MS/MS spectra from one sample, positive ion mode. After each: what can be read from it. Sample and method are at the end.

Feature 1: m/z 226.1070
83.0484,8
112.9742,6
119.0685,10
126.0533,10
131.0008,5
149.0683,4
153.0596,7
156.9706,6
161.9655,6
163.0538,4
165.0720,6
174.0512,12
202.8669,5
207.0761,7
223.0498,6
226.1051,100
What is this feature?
Tentative composition C11H16NO4+. This ion alone may not settle the call. Observed at 61 s.

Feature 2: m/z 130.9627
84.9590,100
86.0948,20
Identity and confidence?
Likely inorganic or metal-containing ion. This scan alone may not settle the call. (p = 0.75). Observed at 92 s.

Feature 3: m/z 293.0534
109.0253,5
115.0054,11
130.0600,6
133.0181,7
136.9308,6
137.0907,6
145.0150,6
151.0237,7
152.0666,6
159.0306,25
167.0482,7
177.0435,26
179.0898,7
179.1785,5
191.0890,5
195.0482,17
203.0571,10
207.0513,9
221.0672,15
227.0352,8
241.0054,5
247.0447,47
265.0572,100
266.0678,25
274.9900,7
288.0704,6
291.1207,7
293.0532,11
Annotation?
Likely metal adduct ion. (p = 0.55). Observed at 137 s.

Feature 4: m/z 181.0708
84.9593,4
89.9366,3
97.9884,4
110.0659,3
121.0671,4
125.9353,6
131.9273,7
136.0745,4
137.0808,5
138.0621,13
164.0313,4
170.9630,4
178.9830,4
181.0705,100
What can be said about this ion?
Tentative composition C7H9N4O2+. This scan alone may not settle the call. Observed at 139 s.

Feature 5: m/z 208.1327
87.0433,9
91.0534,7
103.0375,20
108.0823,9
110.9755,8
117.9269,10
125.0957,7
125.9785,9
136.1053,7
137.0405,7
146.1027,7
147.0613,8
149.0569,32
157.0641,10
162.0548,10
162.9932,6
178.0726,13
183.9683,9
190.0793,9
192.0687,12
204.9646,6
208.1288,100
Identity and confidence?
Low-mass fragments fit 125.0957 C8H13O+, 91.0534 C7H7+, 87.0433 C4H7O2+. Possible markers: 91.0534 (benzyl or tropylium). No formula scored well. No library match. Observed at 141 s.

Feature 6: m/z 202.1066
95.0793,10
109.0639,5 [C7H9O+ loss of C2H7NO3]
130.0494,7 [C5H8NO3+ loss of C4H8O]
136.0779,5
141.0559,5
142.0623,3
146.0561,13
156.1000,70 [C8H14NO2+ loss of CH2O2]
157.1003,4
159.0853,4
160.0735,5
161.0931,4
183.0607,7
184.0972,6
188.0697,20
202.1049,100 [C9H16NO4+ (precursor)]
What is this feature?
C9H16NO4+; most likely C9H15NO4 as [M+H]+. No structure assigned. Class: Carboxylic acids and derivatives. (p = 0.70). Observed at 144 s.

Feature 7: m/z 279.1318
83.0085,6
102.0493,5
114.0514,14
116.0707,33 [C5H10NO2+]
117.0678,9
136.0753,100 [C8H10NO+]
151.0463,5
159.0514,6
161.1294,6
165.0505,7
165.1142,8
167.0857,4
168.9310,7
190.0762,4
191.0665,5
202.0868,5
211.1006,6
219.0788,6
247.0633,7
251.0745,5
259.1121,17
260.1219,4
261.1224,15 [C14H17N2O3+ loss of H2O]
262.0409,8
262.1090,6
263.1416,7
277.1162,10
277.1808,6
Annotation?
Tentatively tyrosyl-proline, NC(Cc1ccc(O)cc1)C(=O)N1CCCC1C(=O)O or a related isomer (C14H18N2O4, [M+H]+). Class: Carboxylic acids and derivatives. This scan alone may not settle the call. (p = 0.59). Observed at 144 s.
Ranked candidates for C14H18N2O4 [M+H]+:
  tyrosyl-proline, NC(Cc1ccc(O)cc1)C(=O)N1CCCC1C(=O)O (0.32)
  none of these (0.68)

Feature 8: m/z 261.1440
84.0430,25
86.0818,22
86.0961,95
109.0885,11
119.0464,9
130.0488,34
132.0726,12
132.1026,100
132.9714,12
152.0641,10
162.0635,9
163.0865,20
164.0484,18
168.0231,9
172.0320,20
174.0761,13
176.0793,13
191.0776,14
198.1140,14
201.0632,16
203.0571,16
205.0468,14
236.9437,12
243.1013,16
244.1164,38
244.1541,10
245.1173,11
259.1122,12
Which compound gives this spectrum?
Neutral losses: NH3 to 244.1164. Low-mass fragments fit 130.0488 C5H8NO3+, 86.0961 C5H12N+, 84.0430 C4H6NO+. Possible markers: 86.0961 (leucine or isoleucine immonium), 84.0430 (glutamate or glutamine fragment). No formula scored well. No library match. Observed at 145 s.

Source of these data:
Species: Homo sapiens
Acquired on: maXis
Study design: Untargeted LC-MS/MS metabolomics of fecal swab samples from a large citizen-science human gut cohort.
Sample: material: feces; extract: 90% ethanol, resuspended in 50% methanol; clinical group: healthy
Title: AmericanGut3K dataset
MassIVE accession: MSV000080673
